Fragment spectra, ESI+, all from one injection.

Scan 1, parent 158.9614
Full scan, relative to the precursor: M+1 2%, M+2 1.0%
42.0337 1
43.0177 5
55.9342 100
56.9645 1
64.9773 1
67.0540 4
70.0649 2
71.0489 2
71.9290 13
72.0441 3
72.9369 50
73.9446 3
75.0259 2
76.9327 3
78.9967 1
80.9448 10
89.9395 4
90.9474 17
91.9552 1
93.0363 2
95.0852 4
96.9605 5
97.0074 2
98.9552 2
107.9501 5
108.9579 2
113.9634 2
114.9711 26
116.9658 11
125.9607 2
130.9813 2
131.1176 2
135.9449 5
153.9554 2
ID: Reads as inorganic or metal-containing ion. Estimated probability 0.80. Retention 1.8 min. CE 35.

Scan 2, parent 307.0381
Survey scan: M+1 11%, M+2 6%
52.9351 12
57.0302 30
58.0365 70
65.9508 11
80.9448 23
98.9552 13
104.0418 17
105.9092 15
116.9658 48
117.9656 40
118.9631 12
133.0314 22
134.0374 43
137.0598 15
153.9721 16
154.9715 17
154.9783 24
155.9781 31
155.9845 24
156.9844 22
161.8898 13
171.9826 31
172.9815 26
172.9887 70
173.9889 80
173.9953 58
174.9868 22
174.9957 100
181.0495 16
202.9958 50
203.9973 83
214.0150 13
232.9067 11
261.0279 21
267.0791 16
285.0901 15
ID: Mass differences fit C5H8O4 to 174.9957. Low-mass fragments fit 137.0598 C8H9O2+. Formula: undetermined. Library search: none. Retention 1.8 min. CE 35.

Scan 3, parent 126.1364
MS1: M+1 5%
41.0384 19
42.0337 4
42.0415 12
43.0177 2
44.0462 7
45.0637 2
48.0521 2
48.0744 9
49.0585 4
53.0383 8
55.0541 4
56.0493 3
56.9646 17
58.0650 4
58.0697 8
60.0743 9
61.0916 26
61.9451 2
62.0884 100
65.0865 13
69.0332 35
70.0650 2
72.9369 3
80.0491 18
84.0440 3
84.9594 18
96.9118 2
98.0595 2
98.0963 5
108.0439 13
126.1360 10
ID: Formula: undetermined. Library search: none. Retention 1.8 min. CE 35.

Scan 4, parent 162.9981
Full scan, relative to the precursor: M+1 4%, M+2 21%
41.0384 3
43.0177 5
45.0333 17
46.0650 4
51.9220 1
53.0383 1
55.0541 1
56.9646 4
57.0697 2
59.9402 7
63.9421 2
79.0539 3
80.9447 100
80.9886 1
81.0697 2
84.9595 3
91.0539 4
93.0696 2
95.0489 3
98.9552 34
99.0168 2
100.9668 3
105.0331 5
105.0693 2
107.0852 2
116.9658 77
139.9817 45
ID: Reads as inorganic or metal-containing ion. Estimated probability 0.80. Retention 1.8 min. CE 35.

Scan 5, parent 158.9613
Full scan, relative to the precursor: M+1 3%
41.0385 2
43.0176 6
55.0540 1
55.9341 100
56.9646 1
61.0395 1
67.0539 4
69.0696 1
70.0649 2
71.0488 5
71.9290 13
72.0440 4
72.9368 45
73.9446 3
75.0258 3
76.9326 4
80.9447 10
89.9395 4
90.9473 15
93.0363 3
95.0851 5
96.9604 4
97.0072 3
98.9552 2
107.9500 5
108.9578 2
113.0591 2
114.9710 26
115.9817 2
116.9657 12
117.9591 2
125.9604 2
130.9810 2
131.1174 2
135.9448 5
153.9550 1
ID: Reads as inorganic or metal-containing ion. Estimated probability 0.80. Retention 1.8 min. CE 35.

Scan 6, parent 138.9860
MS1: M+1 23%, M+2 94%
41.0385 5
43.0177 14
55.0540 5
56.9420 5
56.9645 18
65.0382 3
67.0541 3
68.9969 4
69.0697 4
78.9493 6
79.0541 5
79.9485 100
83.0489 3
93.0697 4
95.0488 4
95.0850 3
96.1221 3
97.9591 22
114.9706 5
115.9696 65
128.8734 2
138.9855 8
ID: Reads as inorganic or metal-containing ion. Estimated probability 0.80. Retention 1.8 min. CE 35.

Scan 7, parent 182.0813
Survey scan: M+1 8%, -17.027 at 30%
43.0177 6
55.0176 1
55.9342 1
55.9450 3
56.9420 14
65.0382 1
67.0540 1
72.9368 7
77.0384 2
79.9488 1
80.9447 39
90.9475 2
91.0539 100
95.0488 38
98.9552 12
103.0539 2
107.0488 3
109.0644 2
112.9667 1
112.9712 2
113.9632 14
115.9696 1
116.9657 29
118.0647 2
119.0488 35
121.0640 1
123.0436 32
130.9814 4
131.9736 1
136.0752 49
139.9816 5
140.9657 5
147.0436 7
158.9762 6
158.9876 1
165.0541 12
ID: Mass differences fit NH3 to 165.0541, CH2O2 to 136.0752. [M+H]+ of C9H11NO3, probably Tyrosine, NC(Cc1ccc(O)cc1)C(=O)O. Class: Carboxylic acids and derivatives. Estimated probability 0.85. Retention 1.8 min. CE 35.
Possible structures for C9H11NO3 [M+H]+ (probability): 0.85 Tyrosine, NC(Cc1ccc(O)cc1)C(=O)O; 0.15 none of these

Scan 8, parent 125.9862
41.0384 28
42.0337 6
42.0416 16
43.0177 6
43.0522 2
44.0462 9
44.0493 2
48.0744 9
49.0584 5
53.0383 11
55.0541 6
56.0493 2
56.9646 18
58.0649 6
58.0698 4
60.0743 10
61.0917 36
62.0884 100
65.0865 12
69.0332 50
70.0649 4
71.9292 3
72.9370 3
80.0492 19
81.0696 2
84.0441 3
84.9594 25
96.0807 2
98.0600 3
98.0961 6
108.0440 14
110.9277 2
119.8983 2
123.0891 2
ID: Formula: undetermined. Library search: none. The spectrum may be mixed. Retention 1.8 min. CE 35.

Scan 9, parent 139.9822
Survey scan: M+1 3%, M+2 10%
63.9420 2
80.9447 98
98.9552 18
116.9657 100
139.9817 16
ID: Reads as inorganic or metal-containing ion. Estimated probability 0.80. Retention 1.8 min. CE 35.

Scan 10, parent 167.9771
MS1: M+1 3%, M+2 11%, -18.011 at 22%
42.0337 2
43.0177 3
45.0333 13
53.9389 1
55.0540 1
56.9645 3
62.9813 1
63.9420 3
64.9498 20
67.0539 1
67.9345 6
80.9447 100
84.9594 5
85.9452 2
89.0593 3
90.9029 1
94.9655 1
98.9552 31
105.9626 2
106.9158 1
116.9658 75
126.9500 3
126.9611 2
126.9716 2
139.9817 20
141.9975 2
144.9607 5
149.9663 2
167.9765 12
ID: Reads as inorganic or metal-containing ion. Estimated probability 0.80. Retention 1.8 min. CE 35.

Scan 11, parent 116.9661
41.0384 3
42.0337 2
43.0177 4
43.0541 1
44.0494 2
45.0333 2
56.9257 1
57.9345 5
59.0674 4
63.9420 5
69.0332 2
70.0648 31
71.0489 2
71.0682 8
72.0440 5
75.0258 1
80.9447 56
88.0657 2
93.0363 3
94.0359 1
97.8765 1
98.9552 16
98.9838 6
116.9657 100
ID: Reads as inorganic or metal-containing ion. Estimated probability 0.80. Retention 1.8 min. CE 35.

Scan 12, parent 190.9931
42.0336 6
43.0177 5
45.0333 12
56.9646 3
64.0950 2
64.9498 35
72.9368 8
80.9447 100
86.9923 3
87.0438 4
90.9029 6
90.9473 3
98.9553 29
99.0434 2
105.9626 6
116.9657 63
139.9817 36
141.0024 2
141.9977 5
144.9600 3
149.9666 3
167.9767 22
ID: Reads as inorganic or metal-containing ion. Estimated probability 0.80. Retention 1.8 min. CE 35.

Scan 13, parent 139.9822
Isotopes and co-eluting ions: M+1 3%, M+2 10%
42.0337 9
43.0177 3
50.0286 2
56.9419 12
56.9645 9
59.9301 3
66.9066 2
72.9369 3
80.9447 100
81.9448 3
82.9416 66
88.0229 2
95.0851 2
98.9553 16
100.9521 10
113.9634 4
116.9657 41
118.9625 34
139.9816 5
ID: Reads as inorganic or metal-containing ion. Estimated probability 0.80. Retention 1.8 min. CE 35.

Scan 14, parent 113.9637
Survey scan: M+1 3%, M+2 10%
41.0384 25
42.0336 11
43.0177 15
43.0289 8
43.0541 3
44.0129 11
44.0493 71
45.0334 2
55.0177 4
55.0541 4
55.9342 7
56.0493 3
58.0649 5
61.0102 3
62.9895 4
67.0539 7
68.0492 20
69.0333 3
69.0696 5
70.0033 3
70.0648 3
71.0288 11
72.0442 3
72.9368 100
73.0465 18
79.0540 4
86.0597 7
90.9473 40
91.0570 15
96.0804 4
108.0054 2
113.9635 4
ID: Formula: undetermined. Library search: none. Retention 1.8 min. CE 35.

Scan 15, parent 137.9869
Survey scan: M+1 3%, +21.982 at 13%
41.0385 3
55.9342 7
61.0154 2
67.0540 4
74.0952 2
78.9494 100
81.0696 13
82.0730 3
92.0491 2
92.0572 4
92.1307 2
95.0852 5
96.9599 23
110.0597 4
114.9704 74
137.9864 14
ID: Reads as inorganic or metal-containing ion. This scan alone may not settle the call. Estimated probability 0.78. Retention 1.8 min. CE 35.

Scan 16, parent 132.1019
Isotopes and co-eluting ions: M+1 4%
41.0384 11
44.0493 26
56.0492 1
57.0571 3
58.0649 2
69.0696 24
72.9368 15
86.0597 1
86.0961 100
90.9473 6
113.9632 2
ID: Mass differences fit CH2O2 to 86.0961, C3H9NO2 to 41.0384. [M+H]+ of C6H13NO2; a weak lead is Leucine, CC(C)CC(N)C(=O)O or something close to it. Class: Carboxylic acids and derivatives. Estimated probability 0.55. Retention 1.8 min. CE 35.
Possible structures for C6H13NO2 [M+H]+ (probability): 0.55 Leucine, CC(C)CC(N)C(=O)O; 0.45 none of these

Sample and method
Source: Homo sapiens
Acquired on: Thermo Orbitrap Fusion Lumos Tribrid
Time: day 28 after CAR T infusion
Material: bone marrow serum
Method: reversed-phase positive
Treatment: CD19 CAR T cell therapy
Clinical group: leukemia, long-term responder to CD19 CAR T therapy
Sample: outcome: Long-term responders
Study: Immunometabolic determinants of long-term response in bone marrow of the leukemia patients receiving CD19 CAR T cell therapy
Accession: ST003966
